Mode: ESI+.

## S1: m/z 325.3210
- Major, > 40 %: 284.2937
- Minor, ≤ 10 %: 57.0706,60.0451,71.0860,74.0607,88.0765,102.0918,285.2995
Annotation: Tentative composition C20H41N2O+.

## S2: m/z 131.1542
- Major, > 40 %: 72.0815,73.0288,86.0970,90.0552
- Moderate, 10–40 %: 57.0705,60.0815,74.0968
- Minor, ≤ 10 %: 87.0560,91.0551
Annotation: Tentative composition C7H19N2+.
Peaks:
57.0705 C4H9+ (C3H10N2 lost)
60.0815 C3H10N+ (C4H9N lost)
72.0815 C4H10N+ (C3H9N lost)
74.0968 C4H12N+ (C3H7N lost)
86.0970 C5H12N+ (C2H7N lost)

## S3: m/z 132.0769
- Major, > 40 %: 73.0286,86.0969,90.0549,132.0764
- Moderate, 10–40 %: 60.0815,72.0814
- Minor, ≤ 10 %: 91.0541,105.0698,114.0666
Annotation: Tentatively Creatine, CN(CC(=O)O)C(=N)N (C4H9N3O2, [M+H]+). Class: Carboxylic acids and derivatives.
Structure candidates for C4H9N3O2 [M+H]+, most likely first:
Creatine, CN(CC(=O)O)C(=N)N 0.60
2-carbamimidamidopropanoic acid, CC(NC(=N)N)C(=O)O 0.05
other 0.35
Peaks:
60.0815 C3H10N+ (CN2O2 lost)
73.0286 C3H5O2+ (CH5N3 lost)
90.0549 C3H8NO2+ (CH2N2 lost)
114.0666 C4H8N3O+ (H2O lost)
132.0764 precursor

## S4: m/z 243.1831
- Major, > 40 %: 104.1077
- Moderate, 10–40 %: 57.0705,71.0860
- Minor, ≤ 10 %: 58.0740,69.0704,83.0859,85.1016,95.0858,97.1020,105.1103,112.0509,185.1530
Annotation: Small ions: 112.0509 C4H6N3O+, 104.1077 C5H14NO+, 85.1016 C6H13+, 71.0860 C5H11+, 57.0705 C4H9+. Possible markers: 104.1077 (choline). Formula: undetermined. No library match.

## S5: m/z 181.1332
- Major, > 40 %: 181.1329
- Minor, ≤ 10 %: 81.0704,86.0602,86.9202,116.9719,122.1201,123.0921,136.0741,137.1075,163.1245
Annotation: Likely formula C10H16N2O ([M+H]+, ion C10H17N2O+).
Peaks:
81.0704 C6H9+
86.0602 C4H8NO+ (C6H9N lost)
123.0921 C7H11N2+ (C3H6O lost)
137.1075 C8H13N2+ (C2H4O lost)
181.1329 precursor

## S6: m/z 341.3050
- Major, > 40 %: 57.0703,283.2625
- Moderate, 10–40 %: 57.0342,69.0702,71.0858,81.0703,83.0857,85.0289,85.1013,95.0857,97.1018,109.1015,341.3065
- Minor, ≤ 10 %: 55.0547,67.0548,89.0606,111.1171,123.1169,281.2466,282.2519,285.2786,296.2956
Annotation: Ion formula C21H41O3+; adduct and structure open. Class: Glycerolipids.
Peaks:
55.0547 C4H7+
57.0342 C3H5O+
57.0703 C4H9+
67.0548 C5H7+
69.0702 C5H9+
71.0858 C5H11+
81.0703 C6H9+
83.0857 C6H11+
85.0289 C4H5O2+
85.1013 C6H13+
95.0857 C7H11+
97.1018 C7H13+
109.1015 C8H13+
341.3065 precursor

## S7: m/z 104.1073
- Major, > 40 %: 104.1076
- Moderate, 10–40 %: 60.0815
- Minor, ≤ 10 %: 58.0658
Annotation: Likely Choline, C[N+](C)(C)CCO (C5H14NO, [M]+). Class: Organonitrogen compounds.
Structure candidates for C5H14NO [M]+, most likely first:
Choline, C[N+](C)(C)CCO 0.78
other 0.22
Peaks:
58.0658 C3H8N+ dimethyliminium
60.0815 C3H10N+ protonated trimethylamine
104.1076 precursor

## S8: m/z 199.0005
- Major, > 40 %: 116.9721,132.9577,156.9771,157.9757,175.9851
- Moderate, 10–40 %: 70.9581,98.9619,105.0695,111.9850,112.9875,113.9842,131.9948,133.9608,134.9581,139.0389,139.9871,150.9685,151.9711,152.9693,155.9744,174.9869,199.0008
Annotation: Reads as inorganic or metal-containing ion.

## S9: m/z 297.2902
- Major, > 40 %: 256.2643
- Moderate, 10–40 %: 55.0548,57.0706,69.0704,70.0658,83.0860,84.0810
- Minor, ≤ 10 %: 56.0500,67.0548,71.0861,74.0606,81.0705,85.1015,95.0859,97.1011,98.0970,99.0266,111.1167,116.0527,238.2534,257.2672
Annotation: Tentative composition C18H37N2O+.
Peaks:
55.0548 C4H7+
57.0706 C4H9+
69.0704 C5H9+
70.0658 C4H8N+
71.0861 C5H11+
74.0606 C3H8NO+
81.0705 C6H9+
83.0860 C6H11+
84.0810 C5H10N+
95.0859 C7H11+
97.1011 C7H13+
238.2534 C16H32N+ (C2H5NO lost)
256.2643 C16H34NO+ (C2H3N lost)

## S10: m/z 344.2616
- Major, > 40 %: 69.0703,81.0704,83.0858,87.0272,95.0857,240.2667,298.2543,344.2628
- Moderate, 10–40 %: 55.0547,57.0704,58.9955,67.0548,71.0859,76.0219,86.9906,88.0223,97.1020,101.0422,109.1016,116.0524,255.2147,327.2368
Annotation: Likely formula C19H37NO2S ([M+H]+, ion C19H38NO2S+).
Structure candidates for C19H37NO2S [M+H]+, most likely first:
CCCCCCCCCCCCCCCC1NC(C(=O)O)CS1 (in silico) 0.21
other 0.79
Peaks:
55.0547 C4H7+
57.0704 C4H9+
58.9955 C2H3S+
67.0548 C5H7+
69.0703 C5H9+
71.0859 C5H11+
76.0219 C2H6NS+
81.0704 C6H9+
83.0858 C6H11+
86.9906 C3H3OS+
87.0272 C4H7S+
88.0223 C3H6NS+
95.0857 C7H11+
97.1020 C7H13+
101.0422 C5H9S+
109.1016 C8H13+
116.0524 C5H10NS+
255.2147 C16H31S+ (C3H7NO2 lost)
327.2368 C19H35O2S+ (NH3 lost)
344.2628 precursor

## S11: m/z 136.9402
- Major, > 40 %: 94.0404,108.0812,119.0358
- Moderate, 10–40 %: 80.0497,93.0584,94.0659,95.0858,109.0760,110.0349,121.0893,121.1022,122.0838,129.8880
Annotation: Formula: undetermined. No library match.

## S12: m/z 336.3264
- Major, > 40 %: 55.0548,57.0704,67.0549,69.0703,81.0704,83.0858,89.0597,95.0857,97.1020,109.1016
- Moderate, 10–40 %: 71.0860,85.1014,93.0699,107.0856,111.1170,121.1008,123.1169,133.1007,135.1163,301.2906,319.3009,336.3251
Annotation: Tentatively the lipid FA 22:2 amide (C22H41NO, [M+H]+).
Peaks:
55.0548 C4H7+
57.0704 C4H9+
67.0549 C5H7+
69.0703 C5H9+
71.0860 C5H11+
81.0704 C6H9+
83.0858 C6H11+
85.1014 C6H13+
93.0699 C7H9+
95.0857 C7H11+
97.1020 C7H13+
107.0856 C8H11+
109.1016 C8H13+
111.1170 C8H15+
121.1008 C9H13+
123.1169 C9H15+
133.1007 C10H13+
135.1163 C10H15+
301.2906 C22H37+ (H2O + NH3 lost)
319.3009 C22H39O+ (NH3 lost)
336.3251 precursor

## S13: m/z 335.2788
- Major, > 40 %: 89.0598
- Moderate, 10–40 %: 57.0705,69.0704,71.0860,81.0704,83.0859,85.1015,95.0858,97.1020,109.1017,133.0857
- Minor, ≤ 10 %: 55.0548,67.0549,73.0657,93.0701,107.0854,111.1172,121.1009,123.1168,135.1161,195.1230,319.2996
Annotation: [M+H]+ of C18H38O5; a weak lead is 2-[2-[2-(2-decoxyethoxy)ethoxy]ethoxy]ethanol, CCCCCCCCCCOCCOCCOCCOCCO or something close to it. Class: Organooxygen compounds.
Structure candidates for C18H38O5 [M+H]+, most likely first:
2-[2-[2-(2-decoxyethoxy)ethoxy]ethoxy]ethanol, CCCCCCCCCCOCCOCCOCCOCCO 0.65
other 0.35
Peaks:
55.0548 C4H7+
57.0705 C4H9+
67.0549 C5H7+
69.0704 C5H9+
71.0860 C5H11+
73.0657 C4H9O+
81.0704 C6H9+
83.0859 C6H11+
85.1015 C6H13+
95.0858 C7H11+
97.1020 C7H13+
109.1017 C8H13+
121.1009 C9H13+
123.1168 C9H15+

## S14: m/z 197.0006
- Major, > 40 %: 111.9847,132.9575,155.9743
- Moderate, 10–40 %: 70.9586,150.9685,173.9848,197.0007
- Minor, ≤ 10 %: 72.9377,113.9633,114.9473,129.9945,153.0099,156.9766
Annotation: Reads as inorganic or metal-containing ion.

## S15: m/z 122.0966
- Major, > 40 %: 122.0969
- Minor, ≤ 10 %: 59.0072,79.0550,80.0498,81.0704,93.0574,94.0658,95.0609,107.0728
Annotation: Likely formula C8H11N ([M+H]+, ion C8H12N+).
Peaks:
79.0550 C6H7+ (C2H5N lost)
80.0498 C5H6N+ (C3H6 lost)
81.0704 C6H9+ (C2H3N lost)
94.0658 C6H8N+ (C2H4 lost)
107.0728 C7H9N+•
122.0969 precursor

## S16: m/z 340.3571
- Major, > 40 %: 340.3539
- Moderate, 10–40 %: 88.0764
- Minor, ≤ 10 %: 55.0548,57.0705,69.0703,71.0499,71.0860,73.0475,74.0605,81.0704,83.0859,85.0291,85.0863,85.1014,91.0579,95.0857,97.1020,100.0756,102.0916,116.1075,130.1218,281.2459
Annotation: Formula candidates: C22H46NO+, score 0.90. The first would be C22H45NO as [M+H]+. Under C22H46NO+: main product ions: 116.1075 C6H14NO+, 102.0916 C5H12NO+, 100.0756 C5H10NO+, 97.1020 C7H13+, 95.0857 C7H11+, 88.0764 C4H10NO+, 85.1014 C6H13+, 83.0859 C6H11+, 81.0704 C6H9+, 74.0605 C3H8NO+, 71.0860 C5H11+, 71.0499 C4H7O+, 69.0703 C5H9+, 57.0705 C4H9+, 55.0548 C4H7+. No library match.

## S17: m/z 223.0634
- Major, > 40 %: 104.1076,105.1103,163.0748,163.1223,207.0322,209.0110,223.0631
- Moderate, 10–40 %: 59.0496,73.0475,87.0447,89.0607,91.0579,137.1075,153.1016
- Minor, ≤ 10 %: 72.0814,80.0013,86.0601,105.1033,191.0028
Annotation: Small ions: 87.0447 C4H7O2+, 59.0496 C3H7O+. Formula: undetermined. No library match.

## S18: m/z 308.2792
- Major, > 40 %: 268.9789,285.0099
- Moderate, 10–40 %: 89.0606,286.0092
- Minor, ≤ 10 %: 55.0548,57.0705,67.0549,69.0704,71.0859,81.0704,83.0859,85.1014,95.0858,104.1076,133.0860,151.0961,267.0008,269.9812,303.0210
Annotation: Ion formula C16H38NO4+; adduct and structure open. Another ion of the same compound would help confirm this. Some main peaks are unassigned, so the spectrum may be mixed.

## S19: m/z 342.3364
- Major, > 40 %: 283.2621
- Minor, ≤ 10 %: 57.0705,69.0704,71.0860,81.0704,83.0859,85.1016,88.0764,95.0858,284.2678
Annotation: Ion formula C21H44NO2+; adduct and structure open.

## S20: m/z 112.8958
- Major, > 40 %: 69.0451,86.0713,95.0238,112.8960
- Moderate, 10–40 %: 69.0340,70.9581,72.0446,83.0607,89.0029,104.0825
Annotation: Formula: undetermined. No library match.

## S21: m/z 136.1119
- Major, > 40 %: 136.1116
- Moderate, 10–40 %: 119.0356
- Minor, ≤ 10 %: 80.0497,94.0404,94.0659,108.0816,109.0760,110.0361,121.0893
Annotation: Ion formula C9H14N+; adduct and structure open.

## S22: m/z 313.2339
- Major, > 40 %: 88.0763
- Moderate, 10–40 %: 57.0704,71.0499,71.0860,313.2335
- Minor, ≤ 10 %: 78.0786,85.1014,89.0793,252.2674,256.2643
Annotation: Ion formula C16H34NaO4+; adduct and structure open. Another ion of the same compound would help confirm this.

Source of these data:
Organism listed for the study: Rattus norvegicus
Acquired on: Thermo Q Exactive HF-X Orbitrap
Preparation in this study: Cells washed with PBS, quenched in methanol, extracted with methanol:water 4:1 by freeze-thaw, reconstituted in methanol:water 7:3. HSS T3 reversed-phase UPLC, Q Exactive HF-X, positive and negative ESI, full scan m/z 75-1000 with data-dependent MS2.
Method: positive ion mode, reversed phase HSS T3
Sample: chromatography: Reversed phase; ACQUITY UPLC HSS T3 (100 x 2.1mm,1.8um); material: Rat H9C2 cell line
Project: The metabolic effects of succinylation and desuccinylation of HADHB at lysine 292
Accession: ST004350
